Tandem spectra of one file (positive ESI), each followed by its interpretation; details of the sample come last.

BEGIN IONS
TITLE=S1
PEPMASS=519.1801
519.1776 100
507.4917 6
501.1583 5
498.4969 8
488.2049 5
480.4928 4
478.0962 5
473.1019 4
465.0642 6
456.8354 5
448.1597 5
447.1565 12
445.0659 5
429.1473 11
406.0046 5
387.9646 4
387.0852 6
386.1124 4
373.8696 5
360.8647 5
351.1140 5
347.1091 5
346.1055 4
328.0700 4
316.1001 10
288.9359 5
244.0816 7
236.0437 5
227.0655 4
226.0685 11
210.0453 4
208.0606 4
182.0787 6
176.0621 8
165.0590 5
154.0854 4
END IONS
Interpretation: Ion formula probably C19H32N2NaO13+. This scan alone may not settle the call. Confidence 0.73. Elutes at 0.5 min.
Candidates for C19H32N2O13 [M+Na]+, with the chance of each: beta-MurNAc-(1->4)-GlcpNAc, CC(=O)NC1C(O)OC(CO)C(OC2OC(CO)C(O)C(OC(C)C(=O)O)C2NC(C)=O)C1O (0.19); (NAG)(NAM)-None, CC(=O)NC1C(OC2C(CO)OC(O)C(NC(C)=O)C2OC(C)C(=O)O)OC(CO)C(O)C1O (0.12); CC(=O)NC1C(OC(=O)C(C)OC2C(O)C(CO)OC(O)C2NC(C)=O)OC(CO)C(O)C1O (0.03); other (0.66)
Peak assignments: 182.0787: C7H13NNaO3+; 226.0685: C8H13NNaO5+; 316.1001: C11H19NNaO8+; 386.1124: C16H20NO10+; 447.1565: C16H28N2NaO11+ (loss of C3H4O2); 519.1776: precursor

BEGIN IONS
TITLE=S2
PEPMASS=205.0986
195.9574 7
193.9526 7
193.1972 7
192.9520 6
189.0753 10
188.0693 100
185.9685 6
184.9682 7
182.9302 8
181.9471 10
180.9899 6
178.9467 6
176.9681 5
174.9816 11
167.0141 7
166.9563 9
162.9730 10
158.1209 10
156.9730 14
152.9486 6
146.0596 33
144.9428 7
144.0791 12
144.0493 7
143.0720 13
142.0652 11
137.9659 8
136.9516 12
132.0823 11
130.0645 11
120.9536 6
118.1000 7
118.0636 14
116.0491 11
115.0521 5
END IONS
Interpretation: C11H13N2O2+; most likely C11H12N2O2 as [M+H]+. No structure assigned. Confidence 0.84. Elutes at 0.8 min.
Candidates for C11H12N2O2 [M+H]+, with the chance of each: Tryptophan, NC(Cc1c[nH]c2ccccc12)C(=O)O (0.25); other (0.75)
Peak assignments: 115.0521: C4H7N2O2+ (loss of C7H6); 116.0491: C8H6N+ (loss of C3H7NO2); 118.0636: C8H8N+ (loss of C3H5NO2); 130.0645: C9H8N+ (loss of C2H5NO2); 132.0823: C9H10N+ (loss of C2H3NO2); 142.0652: C10H8N+ (loss of CH5NO2); 146.0596: C9H8NO+ (loss of C2H5NO); 188.0693: C11H10NO2+ (loss of NH3)

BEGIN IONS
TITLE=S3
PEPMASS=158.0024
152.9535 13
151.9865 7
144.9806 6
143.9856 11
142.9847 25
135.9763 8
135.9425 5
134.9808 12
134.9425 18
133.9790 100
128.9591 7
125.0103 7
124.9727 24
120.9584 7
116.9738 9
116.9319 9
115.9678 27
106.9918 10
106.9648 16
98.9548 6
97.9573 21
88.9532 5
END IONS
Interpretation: Reads as inorganic or metal-containing ion. Confidence 0.80. Elutes at 0.9 min.

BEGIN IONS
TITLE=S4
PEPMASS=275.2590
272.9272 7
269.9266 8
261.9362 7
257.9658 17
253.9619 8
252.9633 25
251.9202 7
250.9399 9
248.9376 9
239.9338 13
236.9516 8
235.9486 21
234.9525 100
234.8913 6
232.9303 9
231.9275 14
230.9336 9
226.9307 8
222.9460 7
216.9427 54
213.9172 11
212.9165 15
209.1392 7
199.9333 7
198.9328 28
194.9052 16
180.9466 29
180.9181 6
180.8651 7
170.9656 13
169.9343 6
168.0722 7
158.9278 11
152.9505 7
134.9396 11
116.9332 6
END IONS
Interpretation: Ion formula probably C16H35O3+. The call may need more than this one scan. Some main peaks are unassigned, so the spectrum may be mixed. Elutes at 1.7 min.

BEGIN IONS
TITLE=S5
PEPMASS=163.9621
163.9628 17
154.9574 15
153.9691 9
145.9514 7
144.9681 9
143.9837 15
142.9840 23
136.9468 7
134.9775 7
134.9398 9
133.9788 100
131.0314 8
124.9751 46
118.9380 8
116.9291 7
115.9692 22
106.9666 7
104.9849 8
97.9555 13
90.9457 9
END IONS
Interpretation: Reads as inorganic or metal-containing ion. Confidence 0.80. Elutes at 1.7 min.

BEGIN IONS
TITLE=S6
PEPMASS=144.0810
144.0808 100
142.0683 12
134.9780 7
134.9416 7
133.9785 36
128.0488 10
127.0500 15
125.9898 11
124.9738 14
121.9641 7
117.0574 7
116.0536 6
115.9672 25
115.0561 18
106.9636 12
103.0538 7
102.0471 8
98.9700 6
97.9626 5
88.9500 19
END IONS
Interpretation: Ion formula probably C10H10N+. The call may need more than this one scan. Elutes at 3.0 min.

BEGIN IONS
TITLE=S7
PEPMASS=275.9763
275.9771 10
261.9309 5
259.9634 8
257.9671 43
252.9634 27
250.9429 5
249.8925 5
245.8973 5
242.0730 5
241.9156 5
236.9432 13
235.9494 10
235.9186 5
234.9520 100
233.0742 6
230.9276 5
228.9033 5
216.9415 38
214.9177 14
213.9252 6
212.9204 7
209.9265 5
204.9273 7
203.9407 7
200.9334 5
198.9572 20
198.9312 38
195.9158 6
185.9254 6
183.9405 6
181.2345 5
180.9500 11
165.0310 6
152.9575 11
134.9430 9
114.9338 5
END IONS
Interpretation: Reads as inorganic or metal-containing ion. Confidence 0.80. Elutes at 3.4 min.

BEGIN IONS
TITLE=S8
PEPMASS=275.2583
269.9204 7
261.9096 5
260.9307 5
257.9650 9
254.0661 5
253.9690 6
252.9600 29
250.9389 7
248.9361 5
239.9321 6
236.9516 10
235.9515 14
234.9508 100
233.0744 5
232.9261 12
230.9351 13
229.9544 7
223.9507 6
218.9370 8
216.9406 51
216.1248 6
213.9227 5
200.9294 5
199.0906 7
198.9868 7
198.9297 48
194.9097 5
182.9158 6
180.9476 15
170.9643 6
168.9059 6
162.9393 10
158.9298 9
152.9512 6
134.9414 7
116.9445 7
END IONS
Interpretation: Ion formula probably C16H35O3+. The call may need more than this one scan. Some main peaks are unassigned, so the spectrum may be mixed. Elutes at 4.5 min.

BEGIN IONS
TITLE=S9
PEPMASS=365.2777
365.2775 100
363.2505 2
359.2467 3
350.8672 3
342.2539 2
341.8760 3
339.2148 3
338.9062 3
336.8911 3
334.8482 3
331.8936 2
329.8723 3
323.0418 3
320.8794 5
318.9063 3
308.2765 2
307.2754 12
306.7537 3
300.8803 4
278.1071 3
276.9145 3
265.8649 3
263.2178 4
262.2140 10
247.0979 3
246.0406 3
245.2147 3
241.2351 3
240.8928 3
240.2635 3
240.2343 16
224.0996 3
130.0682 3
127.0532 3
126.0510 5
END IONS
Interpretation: [M+Na]+ of C19H38N2O3; a weak lead is Lauramidopropyl betaine, CCCCCCCCCCCC(=O)NCCC[N+](C)(C)CC(=O)[O-] or something close to it. Elutes at 4.8 min.

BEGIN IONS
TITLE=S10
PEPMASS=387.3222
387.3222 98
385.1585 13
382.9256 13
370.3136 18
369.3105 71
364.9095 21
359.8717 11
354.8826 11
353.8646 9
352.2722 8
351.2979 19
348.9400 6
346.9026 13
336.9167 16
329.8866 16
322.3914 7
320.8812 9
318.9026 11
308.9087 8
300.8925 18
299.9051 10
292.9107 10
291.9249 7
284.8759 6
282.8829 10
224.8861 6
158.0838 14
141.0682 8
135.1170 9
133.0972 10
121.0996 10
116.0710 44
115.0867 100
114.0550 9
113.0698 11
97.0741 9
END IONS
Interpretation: C21H43N2O4+; most likely C21H42N2O4 as [M+H]+. No structure assigned. Confidence 0.81. Elutes at 5.2 min.
Peak assignments: 113.0698: C5H9N2O+; 114.0550: C5H8NO2+; 115.0867: C5H11N2O+; 116.0710: C5H10NO2+; 121.0996: C9H13+; 133.0972: C5H13N2O2+; 135.1170: C10H15+; 351.2979: C21H39N2O2+ (loss of 2 H2O); 369.3105: C21H41N2O3+ (loss of H2O); 387.3222: precursor

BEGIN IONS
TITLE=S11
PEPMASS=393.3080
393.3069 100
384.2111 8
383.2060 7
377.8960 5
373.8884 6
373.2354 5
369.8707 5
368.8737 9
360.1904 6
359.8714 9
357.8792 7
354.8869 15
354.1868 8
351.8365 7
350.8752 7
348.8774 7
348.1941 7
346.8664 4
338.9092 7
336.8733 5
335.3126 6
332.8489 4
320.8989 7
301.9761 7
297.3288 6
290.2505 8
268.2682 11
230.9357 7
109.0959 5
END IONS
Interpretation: Ion formula C21H42N2NaO3+; adduct and structure open. Another ion of the same compound would help confirm this. Elutes at 5.4 min.

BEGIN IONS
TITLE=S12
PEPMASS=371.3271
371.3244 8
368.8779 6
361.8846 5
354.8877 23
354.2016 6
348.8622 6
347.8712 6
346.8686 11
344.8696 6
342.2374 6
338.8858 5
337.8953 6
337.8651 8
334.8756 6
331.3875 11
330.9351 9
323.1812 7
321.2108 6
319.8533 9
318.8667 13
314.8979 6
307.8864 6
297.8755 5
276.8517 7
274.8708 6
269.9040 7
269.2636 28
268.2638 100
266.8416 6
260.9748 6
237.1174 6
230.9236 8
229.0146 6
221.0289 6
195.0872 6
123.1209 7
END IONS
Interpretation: Ion formula probably C21H43N2O3+. This scan alone may not settle the call. Confidence 0.89. Elutes at 5.5 min.
Peak assignments: 268.2638: C17H34NO+; 371.3244: precursor

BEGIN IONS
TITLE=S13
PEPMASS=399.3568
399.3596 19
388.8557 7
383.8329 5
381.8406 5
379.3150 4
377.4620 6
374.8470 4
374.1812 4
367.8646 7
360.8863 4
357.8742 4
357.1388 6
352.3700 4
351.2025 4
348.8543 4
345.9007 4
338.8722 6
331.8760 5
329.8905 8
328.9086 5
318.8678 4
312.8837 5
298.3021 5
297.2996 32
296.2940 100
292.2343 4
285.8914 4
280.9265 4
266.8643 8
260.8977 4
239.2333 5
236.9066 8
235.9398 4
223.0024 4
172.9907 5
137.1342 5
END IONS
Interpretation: C23H47N2O3+; most likely C23H46N2O3 as [M+H]+. No structure assigned. Confidence 0.88. Elutes at 6.6 min.
Candidates for C23H46N2O3 [M+H]+, with the chance of each: pendecamaine, CCCCCCCCCCCCCCCC(=O)NCCC[N+](C)(C)CC(=O)[O-] (0.49); other (0.51)
Peak assignments: 137.1342: C10H17+; 296.2940: C19H38NO+; 399.3596: precursor

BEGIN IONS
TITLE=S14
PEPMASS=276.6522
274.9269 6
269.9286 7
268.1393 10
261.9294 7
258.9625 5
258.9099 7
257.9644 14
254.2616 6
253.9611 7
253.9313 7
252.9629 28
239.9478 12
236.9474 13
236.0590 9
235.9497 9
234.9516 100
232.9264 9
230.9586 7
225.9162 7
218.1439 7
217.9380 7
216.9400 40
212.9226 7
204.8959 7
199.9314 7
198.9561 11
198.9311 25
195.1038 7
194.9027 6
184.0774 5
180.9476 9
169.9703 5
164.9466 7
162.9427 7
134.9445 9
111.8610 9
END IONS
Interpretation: Reads as inorganic or metal-containing ion. Confidence 0.80. Elutes at 6.8 min.

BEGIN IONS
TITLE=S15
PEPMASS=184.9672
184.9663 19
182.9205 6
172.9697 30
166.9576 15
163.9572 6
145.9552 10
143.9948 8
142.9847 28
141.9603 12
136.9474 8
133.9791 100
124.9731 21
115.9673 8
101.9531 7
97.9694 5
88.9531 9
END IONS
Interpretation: Neutral losses: H2O to 166.9576, HNCO to 141.9603. Formula: undetermined. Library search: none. Elutes at 6.9 min.

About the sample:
Acquired on: maXis
Clinical group: chronic periodontitis
Time: month 3 (visit 3)
Method: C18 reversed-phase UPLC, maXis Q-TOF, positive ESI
Study: Periodontitis
